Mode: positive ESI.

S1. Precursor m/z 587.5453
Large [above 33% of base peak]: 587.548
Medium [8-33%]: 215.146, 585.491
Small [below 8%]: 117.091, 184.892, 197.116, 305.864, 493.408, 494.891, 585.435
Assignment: Tentative composition C36H72N2NaO2+. Another ion of the same compound would help confirm this. RT 8.7 min.

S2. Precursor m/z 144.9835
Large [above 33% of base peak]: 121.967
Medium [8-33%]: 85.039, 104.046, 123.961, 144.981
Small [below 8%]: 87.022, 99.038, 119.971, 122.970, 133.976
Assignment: Tentative composition C5H2N2NaS+. This scan alone may not settle the call. Much of the strong signal is not assigned to this ion. RT 7.6 min.

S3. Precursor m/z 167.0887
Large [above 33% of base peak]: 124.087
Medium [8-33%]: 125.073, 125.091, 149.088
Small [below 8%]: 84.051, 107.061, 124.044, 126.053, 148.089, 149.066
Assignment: Tentative composition C9H12NO2+. What was isolated is the M+1 isotope of that ion. RT 9.0 min.

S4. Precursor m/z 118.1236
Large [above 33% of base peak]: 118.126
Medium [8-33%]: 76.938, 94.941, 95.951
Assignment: Tentative composition C6H16NO+. This scan alone may not settle the call. RT 8.4 min.

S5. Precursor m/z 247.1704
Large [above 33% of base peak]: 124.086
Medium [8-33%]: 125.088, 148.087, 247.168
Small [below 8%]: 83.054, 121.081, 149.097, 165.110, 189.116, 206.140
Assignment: Tentative composition C16H23O2+. This scan alone may not settle the call. Much of the strong signal is not assigned to this ion. RT 8.6 min.

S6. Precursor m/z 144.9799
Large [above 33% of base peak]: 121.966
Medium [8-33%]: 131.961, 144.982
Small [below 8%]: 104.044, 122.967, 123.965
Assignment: Reads as inorganic or metal-containing ion. Estimated probability 0.80. RT 8.7 min.

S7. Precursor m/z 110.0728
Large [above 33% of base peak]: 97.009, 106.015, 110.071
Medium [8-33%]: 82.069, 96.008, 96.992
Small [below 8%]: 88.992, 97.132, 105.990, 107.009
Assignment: Likely formula C5H7N3 ([M+H]+, ion C5H8N3+). RT 8.8 min.

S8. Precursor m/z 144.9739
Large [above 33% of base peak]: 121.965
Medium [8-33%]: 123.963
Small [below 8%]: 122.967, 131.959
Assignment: Reads as inorganic or metal-containing ion. Estimated probability 0.80. RT 9.1 min.

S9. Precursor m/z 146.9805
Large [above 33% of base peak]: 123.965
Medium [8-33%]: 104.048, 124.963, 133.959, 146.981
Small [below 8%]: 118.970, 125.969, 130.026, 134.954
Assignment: Reads as inorganic or metal-containing ion. Estimated probability 0.80. RT 8.2 min.

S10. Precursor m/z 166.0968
Large [above 33% of base peak]: 124.087 [C6H10N3+], 166.098 [C8H12N3O+ (precursor)]
Small [below 8%]: 83.060, 84.044 [C4H6NO+], 107.062, 109.004, 125.068, 148.087 [C8H10N3+], 150.920, 151.005
Assignment: Likely formula C8H11N3O ([M+H]+, ion C8H12N3O+). This scan alone may not settle the call. Estimated probability 0.78. RT 8.7 min.
Possible structures for C8H11N3O [M+H]+ (probability): CC(=O)Nc1cnc(C)nc1C (in silico): 5%; N-(2,5-dimethylpyrimidin-4-yl)acetamide, CC(=O)Nc1nc(C)ncc1C (in silico): 5%; N-(4,6-dimethylpyrimidin-2-yl)acetamide, CC(=O)Nc1nc(C)cc(C)n1: 4%; 1-(4,6-dimethyl-1,3,5-triazin-2-yl)propan-2-one, CC(=O)Cc1nc(C)nc(C)n1: 4%; something else: 82%

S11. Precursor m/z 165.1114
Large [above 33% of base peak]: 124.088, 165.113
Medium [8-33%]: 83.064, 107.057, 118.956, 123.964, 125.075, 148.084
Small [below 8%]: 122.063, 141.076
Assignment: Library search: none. No formula scored well. Losses from the precursor: NH3 to 148.084. RT 7.8 min.

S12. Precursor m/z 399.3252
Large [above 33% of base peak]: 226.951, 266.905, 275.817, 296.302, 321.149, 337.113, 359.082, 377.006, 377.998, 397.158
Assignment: Tentative composition C27H43O2+. This scan alone may not settle the call. RT 8.2 min.

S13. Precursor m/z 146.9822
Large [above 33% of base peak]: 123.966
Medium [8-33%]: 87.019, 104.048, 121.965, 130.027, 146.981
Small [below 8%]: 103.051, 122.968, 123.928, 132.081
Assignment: Reads as inorganic or metal-containing ion. Estimated probability 0.80. RT 8.0 min.

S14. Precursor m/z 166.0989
Large [above 33% of base peak]: 124.087 [C6H10N3+], 166.098 [C8H12N3O+ (precursor)]
Medium [8-33%]: 125.081
Small [below 8%]: 84.045 [C4H6NO+], 107.060 [C6H7N2+], 108.066, 138.091, 141.069, 148.091, 164.104
Assignment: Tentative composition C8H12N3O+. This scan alone may not settle the call. Estimated probability 0.52. RT 9.0 min.

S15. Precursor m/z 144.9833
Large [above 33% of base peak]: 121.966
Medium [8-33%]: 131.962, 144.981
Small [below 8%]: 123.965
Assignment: Tentative composition C5H2N2NaS+. This spectrum alone may not be enough to confirm it. Much of the strong signal is not assigned to this ion. RT 8.9 min.

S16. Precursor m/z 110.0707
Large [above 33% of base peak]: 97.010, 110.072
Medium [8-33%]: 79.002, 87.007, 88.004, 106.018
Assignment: Likely formula C5H7N3 ([M+H]+, ion C5H8N3+). RT 8.1 min.

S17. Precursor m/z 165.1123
Large [above 33% of base peak]: 124.086 [C6H10N3+], 165.114 [C8H13N4+ (precursor)]
Medium [8-33%]: 107.059 [C6H7N2+], 125.073
Small [below 8%]: 83.060 [C4H7N2+], 123.069, 123.095, 134.986, 148.085, 149.085
Assignment: Tentative composition C8H13N4+. This scan alone may not settle the call. Estimated probability 0.51. RT 8.5 min.

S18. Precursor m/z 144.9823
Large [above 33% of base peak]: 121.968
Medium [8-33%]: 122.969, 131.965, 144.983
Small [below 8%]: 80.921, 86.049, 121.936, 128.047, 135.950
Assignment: Reads as inorganic or metal-containing ion. Estimated probability 0.80. RT 8.3 min.

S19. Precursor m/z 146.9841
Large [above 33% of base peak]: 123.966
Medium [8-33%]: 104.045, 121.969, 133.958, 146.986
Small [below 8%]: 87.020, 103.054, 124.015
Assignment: Reads as inorganic or metal-containing ion. Estimated probability 0.80. RT 8.1 min.

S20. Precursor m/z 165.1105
Large [above 33% of base peak]: 124.087 [C6H10N3+], 165.110 [C6H14N4Na+ (precursor)]
Medium [8-33%]: 148.089
Small [below 8%]: 82.026, 83.058, 123.076, 125.078, 126.085, 137.067, 149.087
Assignment: Tentative composition C6H14N4Na+. This spectrum alone may not be enough to confirm it. Estimated probability 0.62. RT 8.8 min.

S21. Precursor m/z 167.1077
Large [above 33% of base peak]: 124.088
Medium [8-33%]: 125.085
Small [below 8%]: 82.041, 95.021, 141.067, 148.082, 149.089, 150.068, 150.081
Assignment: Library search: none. Formula candidates: C10H15O2+, score 0.41. RT 8.1 min.

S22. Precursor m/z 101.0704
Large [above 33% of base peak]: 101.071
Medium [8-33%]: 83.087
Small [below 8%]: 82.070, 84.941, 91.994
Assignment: Tentative composition C4H9N2O+. This scan alone may not settle the call. RT 8.8 min.

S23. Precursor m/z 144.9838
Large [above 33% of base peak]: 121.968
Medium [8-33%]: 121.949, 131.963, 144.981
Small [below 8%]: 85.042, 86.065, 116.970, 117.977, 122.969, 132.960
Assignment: Tentative composition C5H2N2NaS+. This scan alone may not settle the call. Much of the strong signal is not assigned to this ion. RT 8.1 min.

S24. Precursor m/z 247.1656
Large [above 33% of base peak]: 124.087 [C6H10N3+]
Medium [8-33%]: 125.089, 148.090, 189.118, 206.139 [C10H16N5+], 247.163
Small [below 8%]: 123.098, 138.108, 165.112 [C8H13N4+], 204.897
Assignment: Tentative composition C12H19N6+. This scan alone may not settle the call. Estimated probability 0.81. RT 8.8 min.

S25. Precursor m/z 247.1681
Large [above 33% of base peak]: 124.087 [C6H10N3+]
Medium [8-33%]: 125.090, 189.117
Small [below 8%]: 107.058, 137.069, 145.975, 177.106, 188.078, 206.137, 213.131
Assignment: The ion is C12H19N6+. This scan alone may not settle the call. Estimated probability 0.90. RT 7.9 min.

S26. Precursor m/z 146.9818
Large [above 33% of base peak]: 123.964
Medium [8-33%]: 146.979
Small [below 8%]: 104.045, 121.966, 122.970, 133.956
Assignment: Reads as inorganic or metal-containing ion. Estimated probability 0.80. RT 9.0 min.

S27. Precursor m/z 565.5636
Large [above 33% of base peak]: 282.278 [C18H36NO+], 310.312 [C20H40NO+], 565.564 [C36H73N2O2+ (precursor)]
Medium [8-33%]: 184.887, 226.950, 299.307 [C18H39N2O+], 309.335, 327.337 [C20H43N2O+], 337.089, 563.382
Assignment: Tentative composition C36H73N2O2+. This scan alone may not settle the call. Estimated probability 0.77. RT 8.7 min.
Possible structures for C36H72N2O2 [M+H]+ (probability): N-[2-(hexadecanoylamino)ethyl]octadecanamide, CCCCCCCCCCCCCCCCCC(=O)NCCNC(=O)CCCCCCCCCCCCCCC: 25%; N-[4-(hexadecanoylamino)butyl]hexadecanamide, CCCCCCCCCCCCCCCC(=O)NCCCCNC(=O)CCCCCCCCCCCCCCC: 12%; something else: 63%

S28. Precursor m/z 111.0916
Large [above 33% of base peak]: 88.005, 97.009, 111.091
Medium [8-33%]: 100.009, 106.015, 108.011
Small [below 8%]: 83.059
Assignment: Tentative composition C6H11N2+. This scan alone may not settle the call. RT 9.0 min.

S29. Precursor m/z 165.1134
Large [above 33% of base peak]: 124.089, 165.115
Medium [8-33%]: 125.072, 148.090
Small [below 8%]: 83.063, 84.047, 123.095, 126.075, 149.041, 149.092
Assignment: Tentative composition C8H13N4+. This scan alone may not settle the call. Much of the strong signal is not assigned to this ion. RT 8.0 min.

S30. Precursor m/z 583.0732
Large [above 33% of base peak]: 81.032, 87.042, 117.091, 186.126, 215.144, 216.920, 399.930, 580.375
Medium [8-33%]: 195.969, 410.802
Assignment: Reads as inorganic or metal-containing ion. This scan alone may not settle the call. Estimated probability 0.74. RT 8.8 min.

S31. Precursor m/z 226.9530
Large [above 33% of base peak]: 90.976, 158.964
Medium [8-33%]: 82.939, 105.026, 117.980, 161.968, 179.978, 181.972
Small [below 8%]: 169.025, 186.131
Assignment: Reads as inorganic or metal-containing ion. Estimated probability 0.80. RT 8.9 min.

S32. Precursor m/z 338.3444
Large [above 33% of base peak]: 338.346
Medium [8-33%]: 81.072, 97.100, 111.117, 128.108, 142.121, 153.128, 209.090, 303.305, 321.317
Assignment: Tentative composition C22H44NO+. RT 8.3 min.

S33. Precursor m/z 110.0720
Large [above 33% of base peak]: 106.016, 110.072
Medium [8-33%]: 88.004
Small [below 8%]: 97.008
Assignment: The ion is C5H8N3+. RT 8.0 min.

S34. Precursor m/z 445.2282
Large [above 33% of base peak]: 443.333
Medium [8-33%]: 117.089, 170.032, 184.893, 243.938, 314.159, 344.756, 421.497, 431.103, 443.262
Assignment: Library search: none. No formula scored well. RT 8.6 min.

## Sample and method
MS platform: impact
This injection: run type: blank; method: C18 reverse phase, ESI positive, Maxis Impact HD
Data set: Malawi Legume Study
Tags: Stool, metabolomics
MassIVE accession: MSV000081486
